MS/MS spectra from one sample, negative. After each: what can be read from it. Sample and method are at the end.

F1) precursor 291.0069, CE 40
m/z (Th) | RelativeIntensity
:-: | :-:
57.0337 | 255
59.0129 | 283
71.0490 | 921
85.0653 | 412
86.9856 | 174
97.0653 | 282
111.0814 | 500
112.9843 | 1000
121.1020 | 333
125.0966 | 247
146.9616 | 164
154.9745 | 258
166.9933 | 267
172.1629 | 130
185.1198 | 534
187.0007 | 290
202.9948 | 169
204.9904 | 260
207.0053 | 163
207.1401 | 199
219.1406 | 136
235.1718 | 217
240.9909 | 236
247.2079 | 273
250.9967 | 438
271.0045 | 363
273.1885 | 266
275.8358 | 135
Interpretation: Unassigned. The spectrum may be mixed. Observed at 7.5 min.

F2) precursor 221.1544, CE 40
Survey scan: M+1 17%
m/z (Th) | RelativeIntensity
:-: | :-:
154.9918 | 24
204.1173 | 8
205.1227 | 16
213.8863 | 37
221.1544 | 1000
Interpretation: Likely formula C14H22O2 ([M-H]-, ion C14H21O2-). Observed at 7.6 min.

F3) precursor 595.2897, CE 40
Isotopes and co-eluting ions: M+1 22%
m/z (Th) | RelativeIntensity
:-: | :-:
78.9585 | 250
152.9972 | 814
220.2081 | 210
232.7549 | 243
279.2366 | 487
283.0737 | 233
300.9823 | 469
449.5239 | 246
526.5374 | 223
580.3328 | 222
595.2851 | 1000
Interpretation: Ion formula probably C27H48O12P-. Observed at 7.6 min.

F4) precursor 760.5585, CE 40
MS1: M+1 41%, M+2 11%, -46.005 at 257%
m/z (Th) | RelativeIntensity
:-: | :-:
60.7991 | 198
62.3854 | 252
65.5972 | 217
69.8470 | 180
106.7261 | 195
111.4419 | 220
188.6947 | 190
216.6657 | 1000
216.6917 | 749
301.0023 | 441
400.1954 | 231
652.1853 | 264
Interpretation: Ion formula probably C41H78NO11-. Another ion of the same compound would help confirm this. Much of the strong signal is not assigned to this ion. Observed at 7.6 min.

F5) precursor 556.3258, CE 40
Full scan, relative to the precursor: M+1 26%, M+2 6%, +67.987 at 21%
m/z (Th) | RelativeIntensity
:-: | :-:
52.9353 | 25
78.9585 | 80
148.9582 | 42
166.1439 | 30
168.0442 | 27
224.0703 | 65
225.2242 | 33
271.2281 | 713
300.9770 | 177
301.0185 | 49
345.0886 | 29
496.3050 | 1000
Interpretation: Fragment formulas: 224.0703 C14H10NO2-, 78.9585 O3P-. The ion is C25H51NO10P-. Observed at 7.6 min.

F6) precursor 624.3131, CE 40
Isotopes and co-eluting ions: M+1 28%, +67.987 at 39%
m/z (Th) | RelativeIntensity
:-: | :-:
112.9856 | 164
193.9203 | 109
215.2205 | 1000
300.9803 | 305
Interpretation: Ion formula probably C26H52NNaO12P-. Another ion of the same compound would help confirm this. Much of the strong signal is not assigned to this ion. Observed at 7.6 min.

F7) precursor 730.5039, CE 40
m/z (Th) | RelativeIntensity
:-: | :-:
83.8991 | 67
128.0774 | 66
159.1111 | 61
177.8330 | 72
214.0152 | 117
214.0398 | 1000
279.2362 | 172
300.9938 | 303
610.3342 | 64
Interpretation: Ion formula probably C39H73NO9P-. This scan alone may not settle the call. Observed at 7.5 min.

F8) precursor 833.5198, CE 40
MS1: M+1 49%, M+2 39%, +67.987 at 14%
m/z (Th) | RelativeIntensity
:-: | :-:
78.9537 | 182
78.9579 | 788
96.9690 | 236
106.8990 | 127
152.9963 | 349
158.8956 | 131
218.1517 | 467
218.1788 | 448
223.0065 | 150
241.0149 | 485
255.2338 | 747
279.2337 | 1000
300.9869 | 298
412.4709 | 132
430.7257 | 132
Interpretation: The ion is C43H78O13P-. Observed at 7.6 min.

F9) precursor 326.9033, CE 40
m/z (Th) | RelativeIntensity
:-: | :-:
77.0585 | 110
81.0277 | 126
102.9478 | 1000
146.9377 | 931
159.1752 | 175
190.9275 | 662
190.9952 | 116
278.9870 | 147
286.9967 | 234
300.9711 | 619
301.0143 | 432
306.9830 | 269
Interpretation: Likely inorganic or metal-containing ion. The spectrum may be mixed. Observed at 7.6 min.

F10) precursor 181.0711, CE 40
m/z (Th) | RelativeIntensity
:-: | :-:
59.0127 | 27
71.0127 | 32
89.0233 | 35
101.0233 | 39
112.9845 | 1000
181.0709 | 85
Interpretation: Ion formula probably C6H13O6-. Much of the strong signal is not assigned to this ion. The spectrum may be mixed. Observed at 7.7 min.

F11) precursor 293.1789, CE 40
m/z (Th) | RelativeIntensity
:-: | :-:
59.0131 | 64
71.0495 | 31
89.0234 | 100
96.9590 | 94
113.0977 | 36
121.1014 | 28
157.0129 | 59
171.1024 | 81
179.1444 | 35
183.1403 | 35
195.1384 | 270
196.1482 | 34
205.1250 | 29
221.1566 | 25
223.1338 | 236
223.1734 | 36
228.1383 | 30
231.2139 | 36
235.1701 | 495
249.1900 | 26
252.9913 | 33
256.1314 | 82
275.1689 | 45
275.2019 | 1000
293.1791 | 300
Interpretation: Ion formula probably C14H29O4S-. This spectrum alone may not be enough to confirm it. The spectrum may be mixed. Observed at 7.6 min.

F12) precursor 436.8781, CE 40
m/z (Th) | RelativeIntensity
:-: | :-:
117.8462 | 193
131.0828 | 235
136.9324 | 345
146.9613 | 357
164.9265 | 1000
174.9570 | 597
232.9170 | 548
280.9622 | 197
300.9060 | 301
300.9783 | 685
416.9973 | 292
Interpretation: Likely inorganic or metal-containing ion. The spectrum may be mixed. Observed at 7.7 min.

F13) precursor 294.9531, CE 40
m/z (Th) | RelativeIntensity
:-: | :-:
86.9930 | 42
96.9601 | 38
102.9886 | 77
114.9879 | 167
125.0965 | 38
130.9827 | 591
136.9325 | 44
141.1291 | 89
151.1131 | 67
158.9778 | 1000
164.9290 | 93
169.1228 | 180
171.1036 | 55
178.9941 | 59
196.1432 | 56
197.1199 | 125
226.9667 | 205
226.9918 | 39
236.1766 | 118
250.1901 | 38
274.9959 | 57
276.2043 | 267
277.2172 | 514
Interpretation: Likely inorganic or metal-containing ion. This scan alone may not settle the call. The spectrum may be mixed. Observed at 7.6 min.

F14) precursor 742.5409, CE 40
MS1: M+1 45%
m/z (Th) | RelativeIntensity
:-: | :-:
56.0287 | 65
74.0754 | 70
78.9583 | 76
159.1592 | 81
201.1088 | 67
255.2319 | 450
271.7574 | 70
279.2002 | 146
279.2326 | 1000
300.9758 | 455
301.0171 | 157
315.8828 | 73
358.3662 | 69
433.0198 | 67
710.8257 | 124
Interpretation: Main product ions: 358.3662 C22H48NO2-, 255.2319 C16H31O2-, 78.9583 O3P-. A weak lead: PE 36:2, C41H78NO8P, [M-H]-. Observed at 7.5 min.

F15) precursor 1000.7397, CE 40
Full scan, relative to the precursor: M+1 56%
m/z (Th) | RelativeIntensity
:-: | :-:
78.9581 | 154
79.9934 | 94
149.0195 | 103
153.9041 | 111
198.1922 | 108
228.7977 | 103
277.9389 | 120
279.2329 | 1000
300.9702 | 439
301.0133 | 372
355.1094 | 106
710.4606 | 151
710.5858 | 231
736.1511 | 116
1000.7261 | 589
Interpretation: Ion formula probably C59H103NO9P-. Observed at 7.6 min.

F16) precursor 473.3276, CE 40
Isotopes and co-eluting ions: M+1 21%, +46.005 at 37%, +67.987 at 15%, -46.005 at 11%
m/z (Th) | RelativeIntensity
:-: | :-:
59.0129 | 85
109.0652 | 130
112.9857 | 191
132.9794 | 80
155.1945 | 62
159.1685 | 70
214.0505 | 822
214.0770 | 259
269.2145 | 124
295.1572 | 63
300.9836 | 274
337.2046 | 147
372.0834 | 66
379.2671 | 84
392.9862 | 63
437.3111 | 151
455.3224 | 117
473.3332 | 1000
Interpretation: Unassigned. Observed at 7.7 min.

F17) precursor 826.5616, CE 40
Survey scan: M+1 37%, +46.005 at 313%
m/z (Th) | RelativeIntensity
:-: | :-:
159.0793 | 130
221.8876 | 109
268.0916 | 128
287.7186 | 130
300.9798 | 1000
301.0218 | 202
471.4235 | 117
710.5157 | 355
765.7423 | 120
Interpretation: Ion formula probably C45H81NO10P-. Observed at 7.6 min.

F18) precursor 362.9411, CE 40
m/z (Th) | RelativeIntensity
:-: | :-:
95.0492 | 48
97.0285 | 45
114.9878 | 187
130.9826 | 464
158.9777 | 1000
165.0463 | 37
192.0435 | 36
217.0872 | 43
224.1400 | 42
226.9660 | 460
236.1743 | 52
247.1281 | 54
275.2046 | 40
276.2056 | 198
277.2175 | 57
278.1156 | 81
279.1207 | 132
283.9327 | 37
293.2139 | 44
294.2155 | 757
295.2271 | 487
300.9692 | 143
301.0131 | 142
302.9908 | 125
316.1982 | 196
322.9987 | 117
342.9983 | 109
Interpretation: Likely inorganic or metal-containing ion. This scan alone may not settle the call. The spectrum may be mixed. Observed at 7.6 min.

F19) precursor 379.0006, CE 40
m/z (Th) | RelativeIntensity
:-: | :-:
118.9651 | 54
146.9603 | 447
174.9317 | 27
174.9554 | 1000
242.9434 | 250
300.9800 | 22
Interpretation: Likely inorganic or metal-containing ion. The spectrum may be mixed. Observed at 7.7 min.

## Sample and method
Species: Triticum aestivum
MS platform: Thermo Q Exactive HF-X Orbitrap
Sample: method: negative polarity, C18; strain: Zhengmai 7698; material: grain; extract: 80% methanol; chromatography: Reversed phase; Thermo Hypersil GOLD C18 (100 x 2.1mm, 1.9um); cultivar: ZM7698
Project: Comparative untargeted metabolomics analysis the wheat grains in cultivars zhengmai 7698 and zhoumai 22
